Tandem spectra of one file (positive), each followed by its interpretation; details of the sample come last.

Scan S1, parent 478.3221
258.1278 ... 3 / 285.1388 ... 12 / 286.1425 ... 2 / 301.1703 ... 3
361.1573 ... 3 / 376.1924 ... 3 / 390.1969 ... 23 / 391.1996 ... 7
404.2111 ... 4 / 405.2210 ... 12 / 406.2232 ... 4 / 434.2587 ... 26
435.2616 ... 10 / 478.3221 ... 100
Tentatively CCN=C1C=CC(=C(c2ccc(N(CC)CC)cc2)c2ccc(N(CC)CC)cc2)c2ccccc21 (C33H39N3, [M+H]+). It comes off at 1004 s.

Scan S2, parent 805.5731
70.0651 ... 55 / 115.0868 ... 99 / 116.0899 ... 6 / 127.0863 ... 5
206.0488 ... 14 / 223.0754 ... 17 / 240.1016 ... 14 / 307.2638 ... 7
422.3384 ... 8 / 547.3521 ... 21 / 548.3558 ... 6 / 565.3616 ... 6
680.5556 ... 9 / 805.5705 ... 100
Fragments with one fitting formula: 115.0868 C5H11N2O+, 70.0651 C4H8N+. Often a marker: 70.0651 (proline immonium); isomers are possible. No confident formula. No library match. It comes off at 1000 s.

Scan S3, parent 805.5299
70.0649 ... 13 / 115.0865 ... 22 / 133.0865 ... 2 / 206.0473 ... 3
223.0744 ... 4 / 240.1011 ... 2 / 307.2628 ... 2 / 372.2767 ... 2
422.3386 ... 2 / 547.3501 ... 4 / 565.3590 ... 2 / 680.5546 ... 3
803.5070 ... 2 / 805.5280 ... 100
Fragments with one fitting formula: 133.0865 C6H13O3+, 115.0865 C5H11N2O+, 70.0649 C4H8N+. Often a marker: 70.0649 (proline immonium); isomers are possible. No confident formula. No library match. It comes off at 992 s.

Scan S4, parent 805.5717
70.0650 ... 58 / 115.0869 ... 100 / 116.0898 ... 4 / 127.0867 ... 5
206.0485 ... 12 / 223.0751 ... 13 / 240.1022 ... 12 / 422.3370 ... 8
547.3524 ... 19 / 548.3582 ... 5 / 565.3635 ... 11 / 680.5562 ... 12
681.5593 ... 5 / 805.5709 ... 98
Fragments with one fitting formula: 127.0867 C6H11N2O+, 115.0869 C5H11N2O+, 70.0650 C4H8N+. Often a marker: 70.0650 (proline immonium); isomers are possible. No confident formula. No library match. It comes off at 1001 s.

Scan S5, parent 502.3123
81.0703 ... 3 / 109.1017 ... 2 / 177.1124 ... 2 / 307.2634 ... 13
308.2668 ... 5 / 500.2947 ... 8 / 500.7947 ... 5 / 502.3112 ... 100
Fragments with one fitting formula: 109.1017 C8H13+, 81.0703 C6H9+. No confident formula. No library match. It comes off at 993 s.

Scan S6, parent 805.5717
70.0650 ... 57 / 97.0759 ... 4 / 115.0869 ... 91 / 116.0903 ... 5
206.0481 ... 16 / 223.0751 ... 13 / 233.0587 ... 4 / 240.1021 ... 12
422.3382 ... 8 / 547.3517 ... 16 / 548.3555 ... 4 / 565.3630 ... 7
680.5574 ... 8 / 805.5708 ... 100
Fragments with one fitting formula: 115.0869 C5H11N2O+, 70.0650 C4H8N+. Often a marker: 70.0650 (proline immonium); isomers are possible. No confident formula. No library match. It comes off at 1002 s.

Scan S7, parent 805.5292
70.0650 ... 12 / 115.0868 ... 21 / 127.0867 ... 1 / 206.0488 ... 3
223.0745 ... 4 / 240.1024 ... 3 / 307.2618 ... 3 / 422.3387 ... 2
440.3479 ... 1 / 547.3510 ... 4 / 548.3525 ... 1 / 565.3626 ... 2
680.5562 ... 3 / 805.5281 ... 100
Fragments with one fitting formula: 127.0867 C6H11N2O+, 115.0868 C5H11N2O+, 70.0650 C4H8N+. Often a marker: 70.0650 (proline immonium); isomers are possible. No confident formula. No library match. It comes off at 996 s.

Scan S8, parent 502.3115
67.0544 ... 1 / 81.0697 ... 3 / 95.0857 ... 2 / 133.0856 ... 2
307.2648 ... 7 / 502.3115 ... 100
Fragments with one fitting formula: 95.0857 C7H11+, 81.0697 C6H9+, 67.0544 C5H7+. No confident formula. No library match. It comes off at 999 s.

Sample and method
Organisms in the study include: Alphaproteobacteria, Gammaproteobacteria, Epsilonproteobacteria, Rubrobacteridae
MS platform: maXis
Run details: material: bacterial cells; extract: acetone extract of biomass; method: C18 reversed phase, positive ESI, maXis QToF
Dataset: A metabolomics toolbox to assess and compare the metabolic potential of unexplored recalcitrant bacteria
Keywords: recalcitrant bacteria, marine bacteria, soil bacteria, novel bacteria species
